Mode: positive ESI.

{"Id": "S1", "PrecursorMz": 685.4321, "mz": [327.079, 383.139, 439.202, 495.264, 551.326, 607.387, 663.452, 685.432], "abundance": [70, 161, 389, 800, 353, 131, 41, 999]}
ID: Tentatively Tris(2,4-di-tert-butylphenyl)phosphate, CC(C)(C)c1ccc(OP(=O)(Oc2ccc(C(C)(C)C)cc2C(C)(C)C)Oc2ccc(C(C)(C)C)cc2C(C)(C)C)c(C(C)(C)C)c1 (C42H63O4P, [M+Na]+). (p = 0.62). Retention time: 7.6 min.
Peak assignments: m/z 685.432 precursor; m/z 607.387 C36H57NaO4P+
Chance of each structure for C42H63O4P [M+Na]+: Tris(2,4-di-tert-butylphenyl)phosphate, CC(C)(C)c1ccc(OP(=O)(Oc2ccc(C(C)(C)C)cc2C(C)(C)C)Oc2ccc(C(C)(C)C)cc2C(C)(C)C)c(C(C)(C)C)c1 62%; tris(3,5-ditert-butylphenyl) phosphate, CC(C)(C)c1cc(OP(=O)(Oc2cc(C(C)(C)C)cc(C(C)(C)C)c2)Oc2cc(C(C)(C)C)cc(C(C)(C)C)c2)cc(C(C)(C)C)c1 5%; none of these 33%

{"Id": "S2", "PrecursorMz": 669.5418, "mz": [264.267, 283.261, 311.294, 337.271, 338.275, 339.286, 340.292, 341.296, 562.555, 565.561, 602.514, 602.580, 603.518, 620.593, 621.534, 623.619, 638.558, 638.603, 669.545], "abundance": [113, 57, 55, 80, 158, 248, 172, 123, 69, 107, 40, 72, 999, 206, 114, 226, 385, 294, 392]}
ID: Tentative composition C43H73O5+. A better scan would help confirm this. Some main peaks are unassigned, so the spectrum may be mixed. Retention time: 7.7 min.

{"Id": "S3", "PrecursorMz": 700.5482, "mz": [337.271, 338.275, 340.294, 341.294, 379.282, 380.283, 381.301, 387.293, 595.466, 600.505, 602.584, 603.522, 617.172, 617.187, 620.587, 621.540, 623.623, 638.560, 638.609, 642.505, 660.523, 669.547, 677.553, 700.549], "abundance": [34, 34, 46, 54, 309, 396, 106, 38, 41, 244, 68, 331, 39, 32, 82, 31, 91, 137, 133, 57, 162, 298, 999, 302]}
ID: Tentative composition C43H74NO6+. A better scan would help confirm this. Retention time: 7.7 min.

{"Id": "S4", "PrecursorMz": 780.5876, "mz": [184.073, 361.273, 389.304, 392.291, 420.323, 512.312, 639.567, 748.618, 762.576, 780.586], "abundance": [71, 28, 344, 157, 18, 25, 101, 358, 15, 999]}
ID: The ion is C45H83NO7P+. (p = 0.99). Retention time: 7.7 min.
Peak assignments: m/z 780.586 precursor; m/z 762.576 C45H81NO6P+; m/z 639.567 C43H75O3+; m/z 512.312 C27H47NO6P+; m/z 420.323 C22H47NO4P+; m/z 392.291 C20H43NO4P+; m/z 389.304 C25H41O3+; m/z 361.273 C23H37O3+; m/z 184.073 C5H15NO4P+

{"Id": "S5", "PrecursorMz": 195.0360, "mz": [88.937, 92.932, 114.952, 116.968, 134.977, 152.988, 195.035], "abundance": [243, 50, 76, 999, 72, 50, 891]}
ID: Reads as inorganic or metal-containing ion. (p = 0.80). Retention time: 7.8 min.

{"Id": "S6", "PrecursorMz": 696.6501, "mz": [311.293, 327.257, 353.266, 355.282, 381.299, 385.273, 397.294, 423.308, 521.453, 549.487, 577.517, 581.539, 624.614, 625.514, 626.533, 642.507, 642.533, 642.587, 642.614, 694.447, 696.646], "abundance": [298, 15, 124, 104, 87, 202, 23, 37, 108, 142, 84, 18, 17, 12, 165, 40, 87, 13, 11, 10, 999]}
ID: Tentative composition C43H86NO5+. A better scan would help confirm this. Retention time: 7.9 min.

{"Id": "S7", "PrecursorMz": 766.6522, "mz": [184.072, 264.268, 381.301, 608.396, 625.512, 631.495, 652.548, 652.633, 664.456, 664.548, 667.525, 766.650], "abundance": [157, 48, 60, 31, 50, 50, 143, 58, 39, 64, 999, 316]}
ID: Tentative composition C46H88NO7+. A better scan would help confirm this. Retention time: 7.9 min.

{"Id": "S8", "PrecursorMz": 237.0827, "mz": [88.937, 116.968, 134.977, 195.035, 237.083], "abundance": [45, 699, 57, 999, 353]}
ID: Reads as calcium adduct ion (CaC8H21O3S+). (p = 0.93). Retention time: 7.9 min.

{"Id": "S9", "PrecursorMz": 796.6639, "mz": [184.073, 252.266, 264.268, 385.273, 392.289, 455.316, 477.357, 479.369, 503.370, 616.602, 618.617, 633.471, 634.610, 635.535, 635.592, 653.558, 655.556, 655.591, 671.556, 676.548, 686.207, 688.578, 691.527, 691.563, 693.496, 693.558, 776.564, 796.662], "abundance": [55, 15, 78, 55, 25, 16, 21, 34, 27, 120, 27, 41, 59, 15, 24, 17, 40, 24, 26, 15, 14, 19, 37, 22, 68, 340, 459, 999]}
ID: Tentative composition C47H90NO8+. Retention time: 8.0 min.

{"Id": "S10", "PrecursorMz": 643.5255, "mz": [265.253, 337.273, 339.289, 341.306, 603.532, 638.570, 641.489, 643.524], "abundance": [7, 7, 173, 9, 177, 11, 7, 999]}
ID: Tentative composition C39H72NaO5+. Retention time: 8.0 min.
Peak assignments: m/z 643.524 precursor; m/z 341.306 C21H41O3+; m/z 339.289 C21H39O3+; m/z 265.253 C18H33O+

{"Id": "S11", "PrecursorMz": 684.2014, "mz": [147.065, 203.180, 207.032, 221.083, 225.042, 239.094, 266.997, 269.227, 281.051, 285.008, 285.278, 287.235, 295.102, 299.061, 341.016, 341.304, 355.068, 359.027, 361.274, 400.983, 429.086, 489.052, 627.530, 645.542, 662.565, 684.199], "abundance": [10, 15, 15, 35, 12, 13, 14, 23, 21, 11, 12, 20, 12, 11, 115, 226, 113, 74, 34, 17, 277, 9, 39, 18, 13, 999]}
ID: Reads as siloxane background ion. A better scan would help confirm this. (p = 0.93). Retention time: 8.0 min.

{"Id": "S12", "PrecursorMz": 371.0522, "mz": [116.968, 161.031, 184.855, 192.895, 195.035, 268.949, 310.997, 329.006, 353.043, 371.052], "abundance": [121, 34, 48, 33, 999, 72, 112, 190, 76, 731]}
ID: Reads as metal adduct ion. (p = 0.78). Retention time: 8.1 min.

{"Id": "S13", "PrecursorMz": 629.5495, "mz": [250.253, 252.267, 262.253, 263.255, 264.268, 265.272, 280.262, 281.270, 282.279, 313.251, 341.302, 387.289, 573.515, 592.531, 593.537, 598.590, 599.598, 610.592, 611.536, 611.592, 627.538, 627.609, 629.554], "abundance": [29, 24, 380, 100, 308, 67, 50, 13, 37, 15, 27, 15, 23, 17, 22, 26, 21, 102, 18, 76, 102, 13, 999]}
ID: Tentative composition C37H74NO6+. The selected precursor is its M+1 isotope peak. (p = 0.57). Retention time: 8.1 min.

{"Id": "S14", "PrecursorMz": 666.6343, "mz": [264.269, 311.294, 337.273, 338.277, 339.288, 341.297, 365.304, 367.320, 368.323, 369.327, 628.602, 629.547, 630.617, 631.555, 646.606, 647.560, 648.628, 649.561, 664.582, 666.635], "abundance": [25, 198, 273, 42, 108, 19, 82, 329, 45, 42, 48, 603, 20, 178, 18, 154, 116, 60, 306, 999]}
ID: Tentative composition C42H84NO4+. Retention time: 8.1 min.

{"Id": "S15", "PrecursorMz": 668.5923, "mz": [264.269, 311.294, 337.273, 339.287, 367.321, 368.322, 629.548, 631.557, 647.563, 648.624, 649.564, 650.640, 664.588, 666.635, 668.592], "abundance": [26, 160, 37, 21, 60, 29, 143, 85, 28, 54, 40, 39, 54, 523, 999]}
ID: The ion is C42H79NNaO3+. A better scan would help confirm this. Retention time: 8.1 min.

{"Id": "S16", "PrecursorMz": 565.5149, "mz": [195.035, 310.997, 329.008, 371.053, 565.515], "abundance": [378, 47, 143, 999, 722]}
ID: Tentative composition C36H69O4+. A better scan would help confirm this. Some main peaks are unassigned, so the spectrum may be mixed. Retention time: 8.1 min.

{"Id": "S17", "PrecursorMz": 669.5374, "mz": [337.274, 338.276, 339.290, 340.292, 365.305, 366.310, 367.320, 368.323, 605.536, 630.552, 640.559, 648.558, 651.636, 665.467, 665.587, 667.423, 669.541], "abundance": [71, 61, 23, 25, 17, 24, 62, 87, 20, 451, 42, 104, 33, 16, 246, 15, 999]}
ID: Tentative composition C41H74NaO5+. A better scan would help confirm this. Retention time: 8.2 min.

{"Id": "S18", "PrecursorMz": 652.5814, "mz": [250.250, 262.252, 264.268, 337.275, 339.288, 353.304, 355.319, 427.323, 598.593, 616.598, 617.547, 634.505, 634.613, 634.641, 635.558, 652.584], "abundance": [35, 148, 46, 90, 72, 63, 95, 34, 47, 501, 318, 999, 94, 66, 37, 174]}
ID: Tentative composition C40H78NO5+. A better scan would help confirm this. Some main peaks are unassigned, so the spectrum may be mixed. Retention time: 8.3 min.

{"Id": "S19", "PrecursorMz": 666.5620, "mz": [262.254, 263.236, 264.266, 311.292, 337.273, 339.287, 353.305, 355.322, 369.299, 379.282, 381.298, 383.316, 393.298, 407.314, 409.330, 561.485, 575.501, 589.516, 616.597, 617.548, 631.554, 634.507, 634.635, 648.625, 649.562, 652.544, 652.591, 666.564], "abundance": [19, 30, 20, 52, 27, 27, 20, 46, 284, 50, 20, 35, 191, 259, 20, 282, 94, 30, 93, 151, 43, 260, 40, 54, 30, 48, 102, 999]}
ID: Ion C40H76NO6+, likely [M+NH4]+ of C40H72O6; structure open. (p = 0.77). Retention time: 8.3 min.
Peak assignments: m/z 666.564 precursor; m/z 649.562 C40H75NO5+•; m/z 631.554 C40H73NO4+•; m/z 589.516 C38H69O4+; m/z 575.501 C37H67O4+; m/z 561.485 C36H65O4+; m/z 409.330 C25H45O4+; m/z 407.314 C25H43O4+; m/z 393.298 C24H41O4+; m/z 383.316 C23H43O4+; m/z 381.298 C23H41O4+; m/z 379.282 C23H39O4+; m/z 369.299 C22H41O4+; m/z 355.322 C22H43O3+; m/z 353.305 C22H41O3+; m/z 337.273 C21H37O3+; m/z 311.292 C20H39O2+; m/z 263.236 C18H31O+

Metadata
Source: Rattus norvegicus
Preparation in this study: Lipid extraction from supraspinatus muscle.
Run details: time: 60 days after surgery; setting: right shoulder; material: supraspinatus muscle; health: rotator cuff tear
Title: Metabolomics Workbench ST000666 - GNPS - Rat Rotator Cuff Lipidomics
